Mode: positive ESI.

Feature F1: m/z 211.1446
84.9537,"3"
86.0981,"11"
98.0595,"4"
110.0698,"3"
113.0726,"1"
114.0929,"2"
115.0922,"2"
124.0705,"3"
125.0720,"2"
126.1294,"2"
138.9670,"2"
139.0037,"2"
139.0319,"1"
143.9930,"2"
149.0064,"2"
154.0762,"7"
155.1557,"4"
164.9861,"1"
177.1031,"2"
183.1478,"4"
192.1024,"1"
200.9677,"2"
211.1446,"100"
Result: Ion formula probably C11H19N2O2+. Eluted at 50 s.

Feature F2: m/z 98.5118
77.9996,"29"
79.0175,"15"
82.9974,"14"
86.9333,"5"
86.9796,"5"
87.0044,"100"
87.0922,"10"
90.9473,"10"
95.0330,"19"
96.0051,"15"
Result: No annotation. Eluted at 35 s.

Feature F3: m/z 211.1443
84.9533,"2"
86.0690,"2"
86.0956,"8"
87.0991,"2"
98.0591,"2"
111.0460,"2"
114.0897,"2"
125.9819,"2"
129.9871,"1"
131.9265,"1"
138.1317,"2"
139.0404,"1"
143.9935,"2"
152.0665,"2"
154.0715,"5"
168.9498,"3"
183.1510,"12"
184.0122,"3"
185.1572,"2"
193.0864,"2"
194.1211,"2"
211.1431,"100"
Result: The ion is C11H19N2O2+. Eluted at 43 s.

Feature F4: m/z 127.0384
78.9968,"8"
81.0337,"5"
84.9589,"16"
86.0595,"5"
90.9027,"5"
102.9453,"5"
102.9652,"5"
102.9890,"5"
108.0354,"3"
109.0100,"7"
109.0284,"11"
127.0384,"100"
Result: Ion formula probably C6H7O3+. Eluted at 36 s.

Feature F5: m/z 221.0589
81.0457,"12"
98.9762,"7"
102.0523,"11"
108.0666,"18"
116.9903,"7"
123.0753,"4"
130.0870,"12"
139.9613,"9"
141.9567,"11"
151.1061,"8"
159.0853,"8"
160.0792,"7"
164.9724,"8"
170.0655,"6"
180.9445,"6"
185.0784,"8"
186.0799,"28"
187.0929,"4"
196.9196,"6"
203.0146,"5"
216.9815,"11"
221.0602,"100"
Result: By mass alone: 130.0870 C6H12NO2+, 81.0457 C4H5N2+. Eluted at 51 s.

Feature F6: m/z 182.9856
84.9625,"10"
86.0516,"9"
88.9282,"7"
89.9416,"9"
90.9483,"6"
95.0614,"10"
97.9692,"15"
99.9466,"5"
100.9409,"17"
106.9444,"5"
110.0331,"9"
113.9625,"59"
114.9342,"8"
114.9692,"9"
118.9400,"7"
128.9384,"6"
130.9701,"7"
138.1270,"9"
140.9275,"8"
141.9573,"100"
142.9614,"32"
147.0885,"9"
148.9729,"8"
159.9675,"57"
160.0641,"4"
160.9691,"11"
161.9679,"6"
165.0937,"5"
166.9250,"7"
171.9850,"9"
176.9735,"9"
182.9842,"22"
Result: Reads as inorganic or metal-containing ion. This scan alone may not settle the call. Eluted at 36 s.

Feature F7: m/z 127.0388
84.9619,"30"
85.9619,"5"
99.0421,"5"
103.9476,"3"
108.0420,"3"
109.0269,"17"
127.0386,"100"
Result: Ion formula probably C6H7O3+. Eluted at 39 s.

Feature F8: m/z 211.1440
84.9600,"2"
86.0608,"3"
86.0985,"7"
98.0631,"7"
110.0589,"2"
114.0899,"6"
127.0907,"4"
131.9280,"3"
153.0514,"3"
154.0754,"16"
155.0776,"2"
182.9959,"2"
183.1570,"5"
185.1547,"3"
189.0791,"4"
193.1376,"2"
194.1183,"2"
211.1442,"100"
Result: The ion is C11H19N2O2+. Eluted at 41 s.

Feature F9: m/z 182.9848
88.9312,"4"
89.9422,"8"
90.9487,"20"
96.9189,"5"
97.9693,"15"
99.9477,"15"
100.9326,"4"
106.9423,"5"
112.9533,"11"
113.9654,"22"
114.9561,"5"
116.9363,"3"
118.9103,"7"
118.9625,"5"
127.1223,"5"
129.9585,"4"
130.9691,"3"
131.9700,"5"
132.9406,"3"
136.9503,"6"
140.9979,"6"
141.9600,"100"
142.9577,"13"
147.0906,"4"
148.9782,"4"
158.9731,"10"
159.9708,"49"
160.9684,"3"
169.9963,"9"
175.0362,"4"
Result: Reads as inorganic or metal-containing ion. Eluted at 32 s.

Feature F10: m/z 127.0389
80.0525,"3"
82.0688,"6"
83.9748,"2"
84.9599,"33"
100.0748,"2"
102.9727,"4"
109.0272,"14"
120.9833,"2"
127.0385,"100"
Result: Reads as inorganic or metal-containing ion. Eluted at 38 s.

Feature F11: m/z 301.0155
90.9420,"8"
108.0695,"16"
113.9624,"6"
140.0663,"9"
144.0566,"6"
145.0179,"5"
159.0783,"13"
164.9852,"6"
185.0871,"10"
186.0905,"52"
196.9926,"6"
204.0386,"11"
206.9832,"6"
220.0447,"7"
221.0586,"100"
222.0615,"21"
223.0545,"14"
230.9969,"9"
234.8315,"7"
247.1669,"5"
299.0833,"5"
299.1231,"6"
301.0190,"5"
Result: Formula candidates: C10H10ClN4O3S+ 0.10. Mass differences fit SO3 to 221.0586. Eluted at 40 s.

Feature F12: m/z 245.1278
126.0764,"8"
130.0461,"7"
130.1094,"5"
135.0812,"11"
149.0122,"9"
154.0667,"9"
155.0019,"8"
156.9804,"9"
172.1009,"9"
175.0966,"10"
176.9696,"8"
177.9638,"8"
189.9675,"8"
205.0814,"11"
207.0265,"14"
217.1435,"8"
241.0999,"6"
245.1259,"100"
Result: Ion formula probably C14H17N2O2+. This scan alone may not settle the call. Eluted at 44 s.

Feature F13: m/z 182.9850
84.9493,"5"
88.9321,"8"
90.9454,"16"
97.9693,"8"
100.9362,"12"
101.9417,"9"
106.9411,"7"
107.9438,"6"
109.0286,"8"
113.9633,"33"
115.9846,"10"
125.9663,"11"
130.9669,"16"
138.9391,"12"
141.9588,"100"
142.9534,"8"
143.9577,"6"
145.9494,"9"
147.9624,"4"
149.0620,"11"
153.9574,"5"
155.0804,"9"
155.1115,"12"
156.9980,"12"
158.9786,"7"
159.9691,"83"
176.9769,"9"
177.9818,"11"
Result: Reads as inorganic or metal-containing ion. Eluted at 34 s.

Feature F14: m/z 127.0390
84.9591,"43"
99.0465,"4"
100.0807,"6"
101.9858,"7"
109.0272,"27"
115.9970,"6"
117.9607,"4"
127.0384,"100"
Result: The ion is C6H7O3+. Eluted at 35 s.

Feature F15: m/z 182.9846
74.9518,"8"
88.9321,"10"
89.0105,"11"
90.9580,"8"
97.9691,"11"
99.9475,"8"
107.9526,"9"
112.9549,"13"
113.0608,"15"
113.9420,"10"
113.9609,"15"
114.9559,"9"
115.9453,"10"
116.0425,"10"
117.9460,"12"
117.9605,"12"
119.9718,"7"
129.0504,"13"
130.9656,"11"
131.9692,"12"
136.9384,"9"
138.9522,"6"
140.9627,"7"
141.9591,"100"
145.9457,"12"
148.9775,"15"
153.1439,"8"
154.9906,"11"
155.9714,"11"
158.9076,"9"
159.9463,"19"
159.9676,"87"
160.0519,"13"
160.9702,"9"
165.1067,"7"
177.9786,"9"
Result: Reads as inorganic or metal-containing ion. This scan alone may not settle the call. Eluted at 35 s.

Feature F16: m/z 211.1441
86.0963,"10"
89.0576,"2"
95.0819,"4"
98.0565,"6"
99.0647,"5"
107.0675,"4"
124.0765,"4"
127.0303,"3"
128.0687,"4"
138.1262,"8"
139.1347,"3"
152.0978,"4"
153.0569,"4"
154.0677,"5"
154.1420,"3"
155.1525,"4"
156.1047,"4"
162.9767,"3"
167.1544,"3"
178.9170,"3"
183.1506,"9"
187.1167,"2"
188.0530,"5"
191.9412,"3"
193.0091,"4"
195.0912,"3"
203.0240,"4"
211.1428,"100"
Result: [M+H]+ of C11H18N2O2; a weak lead is Cyclo(proline-leucine), CC(C)CC1NC(=O)C2CCCN2C1=O or something close to it. Eluted at 49 s.

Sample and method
Mass spectrometer: maXis
Study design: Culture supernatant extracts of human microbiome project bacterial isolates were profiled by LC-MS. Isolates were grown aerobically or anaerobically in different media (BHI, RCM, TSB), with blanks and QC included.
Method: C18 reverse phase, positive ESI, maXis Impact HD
Run type: blank
Data set: HMP cultures full set
